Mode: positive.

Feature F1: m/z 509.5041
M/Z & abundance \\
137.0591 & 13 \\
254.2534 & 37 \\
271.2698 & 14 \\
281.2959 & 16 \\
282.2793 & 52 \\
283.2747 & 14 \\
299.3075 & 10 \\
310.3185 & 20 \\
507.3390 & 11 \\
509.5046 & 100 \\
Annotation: Best ion formula, uncertain: C32H65N2O2+. A better scan would help confirm this. Observed at 9.7 min.

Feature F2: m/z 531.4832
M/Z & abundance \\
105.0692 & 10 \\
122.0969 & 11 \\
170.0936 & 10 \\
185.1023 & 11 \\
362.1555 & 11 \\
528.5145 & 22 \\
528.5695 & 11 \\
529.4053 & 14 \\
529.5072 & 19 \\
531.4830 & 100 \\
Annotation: The ion is C32H64N2NaO2+. This ion alone may not settle the call. Observed at 9.7 min.

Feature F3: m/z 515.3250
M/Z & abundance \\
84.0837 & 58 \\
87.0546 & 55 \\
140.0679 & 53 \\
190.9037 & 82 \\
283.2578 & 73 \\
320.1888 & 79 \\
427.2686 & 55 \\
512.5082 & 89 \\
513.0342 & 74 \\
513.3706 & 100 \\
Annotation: Best ion formula, uncertain: C27H47O9+. A better scan would help confirm this. Observed at 9.7 min.

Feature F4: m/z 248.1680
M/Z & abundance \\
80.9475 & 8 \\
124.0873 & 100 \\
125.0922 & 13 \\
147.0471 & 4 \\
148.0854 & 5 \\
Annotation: Best ion formula, uncertain: C12H19N6+. The selected precursor is its M+1 isotope peak. Confidence 0.84. Observed at 9.8 min.

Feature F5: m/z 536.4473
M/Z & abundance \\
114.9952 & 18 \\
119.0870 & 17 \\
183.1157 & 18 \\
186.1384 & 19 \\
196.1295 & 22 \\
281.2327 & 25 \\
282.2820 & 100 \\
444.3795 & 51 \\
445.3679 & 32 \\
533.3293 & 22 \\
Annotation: No confident formula. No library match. Observed at 9.8 min.

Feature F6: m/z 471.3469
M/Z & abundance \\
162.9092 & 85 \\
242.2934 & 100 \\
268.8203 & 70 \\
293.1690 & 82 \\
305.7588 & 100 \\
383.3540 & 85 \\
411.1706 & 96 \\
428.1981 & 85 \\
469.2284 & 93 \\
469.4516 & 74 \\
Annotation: Best ion formula, uncertain: C30H47O4+. Observed at 9.8 min.

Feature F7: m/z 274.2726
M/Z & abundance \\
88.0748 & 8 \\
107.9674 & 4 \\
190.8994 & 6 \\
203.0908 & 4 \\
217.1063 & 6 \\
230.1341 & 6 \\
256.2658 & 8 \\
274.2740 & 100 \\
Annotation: Best ion formula, uncertain: C16H36NO2+. A better scan would help confirm this. Observed at 9.9 min.

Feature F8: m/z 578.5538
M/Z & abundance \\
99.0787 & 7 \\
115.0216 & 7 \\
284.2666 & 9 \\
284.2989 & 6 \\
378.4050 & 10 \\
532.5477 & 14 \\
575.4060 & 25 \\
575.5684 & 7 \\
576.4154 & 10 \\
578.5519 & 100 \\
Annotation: Best ion formula, uncertain: C37H72NO3+. A better scan would help confirm this. Observed at 9.9 min.

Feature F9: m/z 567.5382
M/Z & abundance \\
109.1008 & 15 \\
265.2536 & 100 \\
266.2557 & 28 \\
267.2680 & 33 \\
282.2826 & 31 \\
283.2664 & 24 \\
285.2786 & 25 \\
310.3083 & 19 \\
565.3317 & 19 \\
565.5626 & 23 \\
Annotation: Best ion formula, uncertain: C36H71O4+. A better scan would help confirm this. Much of the strong signal is not assigned to this ion. Observed at 10.0 min.

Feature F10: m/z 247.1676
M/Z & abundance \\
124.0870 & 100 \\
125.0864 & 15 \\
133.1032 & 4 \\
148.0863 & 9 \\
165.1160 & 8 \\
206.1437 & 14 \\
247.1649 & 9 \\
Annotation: Best ion formula, uncertain: C16H23O2+. A better scan would help confirm this. Confidence 0.66. Observed at 10.0 min.

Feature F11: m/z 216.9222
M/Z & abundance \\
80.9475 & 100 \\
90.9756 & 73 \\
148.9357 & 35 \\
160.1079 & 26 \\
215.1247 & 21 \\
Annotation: Likely salt cluster ion: C2H2O4ClNa4+. A better scan would help confirm this. Confidence 0.95. Observed at 10.3 min.

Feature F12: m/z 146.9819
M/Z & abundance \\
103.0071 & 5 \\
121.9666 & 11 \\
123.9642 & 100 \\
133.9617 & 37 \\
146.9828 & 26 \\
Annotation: Reads as inorganic or metal-containing ion. Confidence 0.80. Observed at 10.3 min.

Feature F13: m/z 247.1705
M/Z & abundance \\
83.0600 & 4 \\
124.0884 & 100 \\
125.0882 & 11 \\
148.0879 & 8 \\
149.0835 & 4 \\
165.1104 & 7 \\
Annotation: Best ion formula, uncertain: C16H23O2+. Confidence 0.54. Observed at 10.3 min.

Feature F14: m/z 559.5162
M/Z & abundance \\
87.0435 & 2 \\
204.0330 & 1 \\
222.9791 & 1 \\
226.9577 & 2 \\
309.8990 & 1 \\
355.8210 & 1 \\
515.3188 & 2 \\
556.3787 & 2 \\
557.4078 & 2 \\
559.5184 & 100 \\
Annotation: Best ion formula, uncertain: C34H68N2NaO2+. This ion alone may not settle the call. Observed at 10.4 min.

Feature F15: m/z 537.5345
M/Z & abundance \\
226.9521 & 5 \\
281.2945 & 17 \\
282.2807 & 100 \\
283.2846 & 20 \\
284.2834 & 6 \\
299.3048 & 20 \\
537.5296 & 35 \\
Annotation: Best ion formula, uncertain: C34H69N2O2+. A better scan would help confirm this. Observed at 10.4 min.

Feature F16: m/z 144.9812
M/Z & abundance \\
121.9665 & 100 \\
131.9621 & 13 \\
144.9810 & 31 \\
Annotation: Best ion formula, uncertain: C2H7ClO3P+. Much of the strong signal is not assigned to this ion. Observed at 10.5 min.

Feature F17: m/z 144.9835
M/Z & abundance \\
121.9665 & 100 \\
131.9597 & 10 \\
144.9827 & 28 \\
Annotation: Best ion formula, uncertain: C5H2N2NaS+. A better scan would help confirm this. Much of the strong signal is not assigned to this ion. Observed at 10.5 min.

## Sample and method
Acquired on: maXis
Study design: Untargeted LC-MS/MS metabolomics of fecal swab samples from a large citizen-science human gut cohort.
Run type: blank
Project: AmericanGut3K dataset
Tags: Fecal
